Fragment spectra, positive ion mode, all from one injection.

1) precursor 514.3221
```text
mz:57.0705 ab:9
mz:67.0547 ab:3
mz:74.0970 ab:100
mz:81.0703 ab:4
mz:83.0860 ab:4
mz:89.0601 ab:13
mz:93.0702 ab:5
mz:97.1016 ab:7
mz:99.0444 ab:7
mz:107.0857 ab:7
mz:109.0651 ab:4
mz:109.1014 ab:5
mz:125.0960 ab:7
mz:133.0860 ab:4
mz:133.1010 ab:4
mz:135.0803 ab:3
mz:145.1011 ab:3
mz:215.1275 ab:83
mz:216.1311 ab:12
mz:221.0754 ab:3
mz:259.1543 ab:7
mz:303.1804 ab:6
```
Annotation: Candidate ion formulas, none certain: C23H48NO11+ 0.71. Assuming C23H48NO11+: peaks explained: 259.1543 C13H23O5+, 215.1275 C11H19O4+, 125.0960 C8H13O+, 109.1014 C8H13+, 107.0857 C8H11+, 99.0444 C5H7O2+, 97.1016 C7H13+, 93.0702 C7H9+, 89.0601 C4H9O2+, 81.0703 C6H9+, 57.0705 C4H9+. It comes off at 4.7 min.

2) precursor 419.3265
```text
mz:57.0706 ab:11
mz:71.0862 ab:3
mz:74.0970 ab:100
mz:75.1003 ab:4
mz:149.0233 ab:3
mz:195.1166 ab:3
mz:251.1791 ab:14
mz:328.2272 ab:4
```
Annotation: Candidate ion formulas, none certain: C25H43N2O3+ 0.53. Top candidate: [M+H]+ of C25H42N2O3. Assuming C25H43N2O3+: peaks explained: 74.0970 C4H12N+, 57.0706 C4H9+. It comes off at 4.7 min.

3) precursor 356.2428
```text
mz:57.0706 ab:9 = C4H9+
mz:60.0451 ab:5
mz:72.0813 ab:5
mz:74.0970 ab:100
mz:75.1003 ab:5
mz:81.0703 ab:6 = C6H9+
mz:95.0858 ab:7 = C7H11+
mz:107.0858 ab:4 = C8H11+
mz:131.0854 ab:5
mz:133.1009 ab:7
mz:137.0598 ab:6 = C8H9O2+
mz:145.1012 ab:4
mz:155.0853 ab:7 = C12H11+
mz:159.1165 ab:9
mz:187.1117 ab:5 = C13H15O+
mz:197.1327 ab:6
mz:211.1480 ab:12 = C16H19+
mz:253.1948 ab:28
mz:254.1986 ab:5
mz:297.1844 ab:8
mz:299.1995 ab:14
mz:316.2274 ab:5
```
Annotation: Tentative composition C19H34NO5+. A better scan would help confirm this. It comes off at 4.7 min.

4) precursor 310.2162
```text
mz:60.0451 ab:11 = C2H6NO+
mz:74.0970 ab:18 = C4H12N+
mz:81.0704 ab:11 = C6H9+
mz:95.0858 ab:10 = C7H11+
mz:107.0856 ab:9 = C8H11+
mz:157.1014 ab:7
mz:169.1004 ab:7 = C13H13+
mz:171.1164 ab:8
mz:181.1008 ab:12 = C14H13+
mz:183.1167 ab:12 = C14H15+
mz:185.0959 ab:13 = C13H13O+
mz:195.1168 ab:72 = C15H15+
mz:196.1200 ab:14
mz:197.1332 ab:8 = C15H17+
mz:209.1324 ab:29 = C16H17+
mz:211.1120 ab:12 = C15H15O+
mz:236.1557 ab:29 = C18H20+•
mz:251.1791 ab:100 = C19H23+
mz:252.1824 ab:23
mz:267.1737 ab:22 = C19H23O+
mz:281.0809 ab:29
mz:296.1041 ab:11
```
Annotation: Tentative composition C21H28NO+. It comes off at 4.8 min.

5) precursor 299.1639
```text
mz:57.0342 ab:22 = C3H5O+
mz:59.0498 ab:27 = C3H7O+
mz:75.0446 ab:61 = C3H7O2+
mz:85.0653 ab:60 = C5H9O+
mz:95.0859 ab:28 = C7H11+
mz:133.1012 ab:23
mz:145.1011 ab:40
mz:155.0855 ab:100 = C12H11+
mz:159.1166 ab:38
mz:169.1009 ab:28 = C13H13+
mz:185.1327 ab:24 = C14H17+
mz:197.1323 ab:39 = C15H17+
mz:207.1168 ab:31 = C16H15+
mz:211.1118 ab:59 = C15H15O+
mz:211.1474 ab:49 = C16H19+
mz:221.1316 ab:24
mz:225.1271 ab:86 = C16H17O+
mz:239.1419 ab:23
mz:253.1946 ab:89
mz:281.1536 ab:56 = C19H21O2+
mz:283.1690 ab:65
mz:299.1632 ab:36 = C19H23O3+ (precursor)
```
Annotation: C19H23O3+; most likely C19H22O3 as [M+H]+. No structure assigned. It comes off at 4.8 min.

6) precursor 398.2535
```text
mz:57.0705 ab:11 = C4H9+
mz:74.0970 ab:100
mz:75.1005 ab:4
mz:81.0705 ab:4
mz:107.0857 ab:4 = C8H11+
mz:159.1170 ab:3
mz:175.1113 ab:4
mz:185.0961 ab:7 = C13H13O+
mz:245.1538 ab:6
mz:305.1741 ab:13
mz:306.1778 ab:3
```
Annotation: Tentative composition C21H36NO6+. It comes off at 4.8 min.

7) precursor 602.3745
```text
mz:57.0704 ab:9 = C4H9+
mz:67.0548 ab:5 = C5H7+
mz:73.0287 ab:4 = C3H5O2+
mz:74.0971 ab:54
mz:81.0703 ab:8 = C6H9+
mz:89.0602 ab:33 = C4H9O2+
mz:95.0857 ab:5 = C7H11+
mz:97.1017 ab:7 = C7H13+
mz:99.0445 ab:6 = C5H7O2+
mz:107.0853 ab:7 = C8H11+
mz:109.1010 ab:4 = C8H13+
mz:121.1011 ab:5
mz:125.0959 ab:10 = C8H13O+
mz:133.0859 ab:13
mz:133.1003 ab:5
mz:137.0596 ab:5 = C8H9O2+
mz:140.0678 ab:5
mz:197.1159 ab:6
mz:215.1277 ab:100 = C11H19O4+
mz:216.1301 ab:13
mz:259.1525 ab:16
mz:303.1789 ab:6
```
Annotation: Tentative composition C27H56NO13+. Class: Organooxygen compounds. It comes off at 4.9 min.

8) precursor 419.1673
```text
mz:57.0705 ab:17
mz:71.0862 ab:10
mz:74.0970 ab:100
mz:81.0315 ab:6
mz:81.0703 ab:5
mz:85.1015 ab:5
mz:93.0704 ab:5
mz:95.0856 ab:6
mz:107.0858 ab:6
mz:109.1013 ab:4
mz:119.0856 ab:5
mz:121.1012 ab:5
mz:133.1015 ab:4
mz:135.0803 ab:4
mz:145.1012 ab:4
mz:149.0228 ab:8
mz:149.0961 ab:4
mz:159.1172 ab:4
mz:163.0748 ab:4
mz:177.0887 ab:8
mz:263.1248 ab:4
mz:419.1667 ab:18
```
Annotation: Tentative composition C20H28NaO8+. Another ion of the same compound would help confirm this. Much of the strong signal is not assigned to this ion. It comes off at 5.0 min.

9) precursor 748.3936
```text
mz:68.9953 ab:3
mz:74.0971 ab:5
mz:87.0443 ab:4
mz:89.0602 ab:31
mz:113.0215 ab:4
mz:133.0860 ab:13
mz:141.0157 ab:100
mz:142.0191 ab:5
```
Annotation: Small ions: 89.0602 C4H9O2+. It comes off at 5.0 min.

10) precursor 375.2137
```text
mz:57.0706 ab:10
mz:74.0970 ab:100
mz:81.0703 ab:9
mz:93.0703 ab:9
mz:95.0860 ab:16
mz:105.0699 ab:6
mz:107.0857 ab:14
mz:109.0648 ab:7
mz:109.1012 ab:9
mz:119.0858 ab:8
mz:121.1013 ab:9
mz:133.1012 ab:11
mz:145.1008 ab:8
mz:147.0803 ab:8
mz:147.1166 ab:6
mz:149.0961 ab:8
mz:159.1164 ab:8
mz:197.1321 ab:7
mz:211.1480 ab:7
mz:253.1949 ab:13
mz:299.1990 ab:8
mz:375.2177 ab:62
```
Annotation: Small ions: 119.0858 C9H11+, 109.1012 C8H13+, 109.0648 C7H9O+, 107.0857 C8H11+, 105.0699 C8H9+, 95.0860 C7H11+, 93.0703 C7H9+, 81.0703 C6H9+, 74.0970 C4H12N+. It comes off at 5.1 min.

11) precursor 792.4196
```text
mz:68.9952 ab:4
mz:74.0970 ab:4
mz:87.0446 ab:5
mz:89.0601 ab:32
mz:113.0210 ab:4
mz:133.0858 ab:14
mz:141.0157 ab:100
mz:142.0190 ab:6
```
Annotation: Small ions: 89.0601 C4H9O2+, 87.0446 C4H7O2+. It comes off at 5.1 min.

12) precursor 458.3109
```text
mz:57.0706 ab:8 = C4H9+
mz:74.0970 ab:100 = C4H12N+
mz:75.1002 ab:5
mz:81.0704 ab:5 = C6H9+
mz:83.0494 ab:4
mz:93.0701 ab:5 = C7H9+
mz:95.0858 ab:6 = C7H11+
mz:99.0443 ab:4 = C5H7O2+
mz:107.0857 ab:6 = C8H11+
mz:109.0649 ab:4 = C7H9O+
mz:109.1012 ab:4 = C8H13+
mz:119.0857 ab:4 = C9H11+
mz:121.1011 ab:4
mz:123.0803 ab:4
mz:133.1013 ab:3
mz:137.0593 ab:4
mz:145.1009 ab:4
mz:147.0801 ab:5
mz:159.1162 ab:4
mz:161.0961 ab:3
mz:209.1319 ab:4 = C16H17+
mz:219.1814 ab:6
```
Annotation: Tentative composition C24H44NO7+. Another ion of the same compound would help confirm this. It comes off at 5.1 min.

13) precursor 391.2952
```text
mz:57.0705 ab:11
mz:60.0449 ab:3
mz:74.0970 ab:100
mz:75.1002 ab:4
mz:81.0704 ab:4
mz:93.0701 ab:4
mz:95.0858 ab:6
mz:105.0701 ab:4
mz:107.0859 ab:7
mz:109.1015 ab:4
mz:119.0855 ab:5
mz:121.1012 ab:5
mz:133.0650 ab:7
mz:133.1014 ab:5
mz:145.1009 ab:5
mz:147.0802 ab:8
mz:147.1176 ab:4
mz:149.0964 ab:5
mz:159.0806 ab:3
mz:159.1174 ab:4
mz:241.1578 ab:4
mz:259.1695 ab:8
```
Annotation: Candidate ion formulas, none certain: C23H39N2O3+ 0.69. Top candidate: [M+H]+ of C23H38N2O3. Assuming C23H39N2O3+: fragments: 259.1695 C17H23O2+, 133.0650 C9H9O+, 119.0855 C9H11+, 109.1015 C8H13+, 107.0859 C8H11+, 95.0858 C7H11+, 93.0701 C7H9+, 81.0704 C6H9+, 74.0970 C4H12N+, 57.0705 C4H9+. It comes off at 5.1 min.

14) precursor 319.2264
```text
mz:74.0969 ab:41
mz:81.0704 ab:45 = C6H9+
mz:93.0702 ab:38 = C7H9+
mz:95.0858 ab:41 = C7H11+
mz:105.0700 ab:27 = C8H9+
mz:107.0857 ab:64 = C8H11+
mz:109.1014 ab:32 = C8H13+
mz:119.0858 ab:32 = C9H11+
mz:121.1012 ab:39
mz:123.1169 ab:22
mz:133.1012 ab:28
mz:135.0802 ab:22 = C9H11O+
mz:145.1010 ab:29
mz:147.0803 ab:27
mz:147.1168 ab:29
mz:149.0961 ab:25
mz:159.1167 ab:31
mz:161.0962 ab:35 = C11H13O+
mz:171.1166 ab:21
mz:301.2154 ab:100
mz:302.2190 ab:27
mz:319.2258 ab:22 = C20H31O3+ (precursor)
```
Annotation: C20H31O3+; most likely C20H30O3 as [M+H]+. No structure assigned. It comes off at 5.1 min.
Chance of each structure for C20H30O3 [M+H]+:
Steviol, C=C1CC23CCC4C(C)(C(=O)O)CCCC4(C)C2CCC1(O)C3 0.27
C=CC1(C)C=C2CCC3C(C)(C(=O)O)CCCC3(C)C2CC1O 0.07
not listed 0.66

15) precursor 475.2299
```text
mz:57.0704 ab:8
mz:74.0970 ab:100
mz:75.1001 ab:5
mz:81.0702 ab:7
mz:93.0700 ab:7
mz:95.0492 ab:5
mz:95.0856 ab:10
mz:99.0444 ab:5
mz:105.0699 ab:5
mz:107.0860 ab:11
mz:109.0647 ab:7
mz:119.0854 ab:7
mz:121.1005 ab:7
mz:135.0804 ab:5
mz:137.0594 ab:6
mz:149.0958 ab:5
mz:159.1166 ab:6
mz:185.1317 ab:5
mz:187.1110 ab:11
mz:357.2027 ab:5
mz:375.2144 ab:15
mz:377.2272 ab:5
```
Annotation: Small ions: 135.0804 C9H11O+, 119.0854 C9H11+, 109.0647 C7H9O+, 107.0860 C8H11+, 105.0699 C8H9+, 99.0444 C5H7O2+, 95.0856 C7H11+, 95.0492 C6H7O+, 93.0700 C7H9+, 81.0702 C6H9+, 74.0970 C4H12N+, 57.0704 C4H9+. It comes off at 5.2 min.

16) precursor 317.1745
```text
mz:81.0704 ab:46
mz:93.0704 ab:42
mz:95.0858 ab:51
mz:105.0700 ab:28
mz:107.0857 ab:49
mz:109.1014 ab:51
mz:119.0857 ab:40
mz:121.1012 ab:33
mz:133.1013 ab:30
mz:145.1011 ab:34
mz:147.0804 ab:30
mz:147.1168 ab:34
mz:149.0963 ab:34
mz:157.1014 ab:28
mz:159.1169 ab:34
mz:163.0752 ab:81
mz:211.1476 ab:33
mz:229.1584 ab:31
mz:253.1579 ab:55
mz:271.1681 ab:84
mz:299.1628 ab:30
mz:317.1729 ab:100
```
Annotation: Small ions: 119.0857 C9H11+, 109.1014 C8H13+, 107.0857 C8H11+, 105.0700 C8H9+, 95.0858 C7H11+, 93.0704 C7H9+, 81.0704 C6H9+. It comes off at 5.2 min.

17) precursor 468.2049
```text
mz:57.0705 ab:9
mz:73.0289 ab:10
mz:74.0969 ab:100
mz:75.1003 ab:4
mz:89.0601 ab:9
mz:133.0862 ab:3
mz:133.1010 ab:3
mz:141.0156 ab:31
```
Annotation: Small ions: 89.0601 C4H9O2+, 74.0969 C4H12N+, 73.0289 C3H5O2+. Candidate ion formulas, none certain: C17H35NNaO12+ 0.11. It comes off at 5.2 min.

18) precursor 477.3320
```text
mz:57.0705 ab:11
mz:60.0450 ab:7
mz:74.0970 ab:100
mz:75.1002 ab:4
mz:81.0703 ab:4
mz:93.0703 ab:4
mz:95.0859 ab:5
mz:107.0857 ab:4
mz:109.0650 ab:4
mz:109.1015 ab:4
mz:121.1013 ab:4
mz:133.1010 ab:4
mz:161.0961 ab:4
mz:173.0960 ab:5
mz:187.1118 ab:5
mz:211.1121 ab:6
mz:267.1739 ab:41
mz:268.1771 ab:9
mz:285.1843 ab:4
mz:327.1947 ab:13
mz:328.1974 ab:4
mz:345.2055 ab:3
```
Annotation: Small ions: 95.0859 C7H11+, 74.0970 C4H12N+. It comes off at 5.3 min.

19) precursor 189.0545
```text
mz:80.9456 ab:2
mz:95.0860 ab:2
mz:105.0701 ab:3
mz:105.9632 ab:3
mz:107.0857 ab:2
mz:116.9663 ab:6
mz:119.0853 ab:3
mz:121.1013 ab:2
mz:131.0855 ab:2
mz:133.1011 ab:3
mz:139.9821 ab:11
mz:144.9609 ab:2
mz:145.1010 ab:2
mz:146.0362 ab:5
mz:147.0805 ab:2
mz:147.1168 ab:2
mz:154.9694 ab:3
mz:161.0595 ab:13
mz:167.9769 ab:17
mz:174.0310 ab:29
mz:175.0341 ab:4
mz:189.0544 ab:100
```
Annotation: Composition C11H9O3+; not identified further. It comes off at 5.3 min.

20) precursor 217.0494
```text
mz:131.0855 ab:4
mz:159.1169 ab:5
mz:161.0596 ab:10 = C10H9O2+
mz:174.0310 ab:20 = C10H6O3+•
mz:174.0666 ab:3
mz:189.0543 ab:100 = C11H9O3+
mz:189.0905 ab:6
mz:190.0579 ab:13
```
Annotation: Tentative composition C12H9O4+. This spectrum alone may not be enough to confirm it. It comes off at 5.3 min.

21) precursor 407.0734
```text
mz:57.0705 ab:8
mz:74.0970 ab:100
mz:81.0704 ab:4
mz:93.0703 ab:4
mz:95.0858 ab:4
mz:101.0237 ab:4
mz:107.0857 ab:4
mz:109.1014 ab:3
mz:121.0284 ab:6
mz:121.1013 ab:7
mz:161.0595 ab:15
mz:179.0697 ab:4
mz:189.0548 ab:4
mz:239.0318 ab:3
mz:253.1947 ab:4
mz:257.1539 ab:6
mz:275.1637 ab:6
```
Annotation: Small ions: 74.0970 C4H12N+. It comes off at 5.3 min.

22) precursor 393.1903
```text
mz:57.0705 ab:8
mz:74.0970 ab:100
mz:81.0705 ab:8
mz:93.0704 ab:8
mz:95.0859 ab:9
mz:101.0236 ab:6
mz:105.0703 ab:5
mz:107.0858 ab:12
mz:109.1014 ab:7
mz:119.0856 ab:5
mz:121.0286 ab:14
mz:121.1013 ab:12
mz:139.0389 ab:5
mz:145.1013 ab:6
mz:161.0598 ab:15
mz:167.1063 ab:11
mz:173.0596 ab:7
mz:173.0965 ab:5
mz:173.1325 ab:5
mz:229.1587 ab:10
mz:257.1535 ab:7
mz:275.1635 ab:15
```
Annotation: Tentative composition C21H29O7+. Another ion of the same compound would help confirm this. It comes off at 5.3 min.

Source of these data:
Source given for the study: environmental samples
Mass spectrometer: Q Exactive HF
Preparation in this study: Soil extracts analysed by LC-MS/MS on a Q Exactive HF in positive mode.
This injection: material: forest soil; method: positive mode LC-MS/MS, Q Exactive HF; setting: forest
Dataset: Tuebingen Forest Soil Meta-Metabolome
Accession: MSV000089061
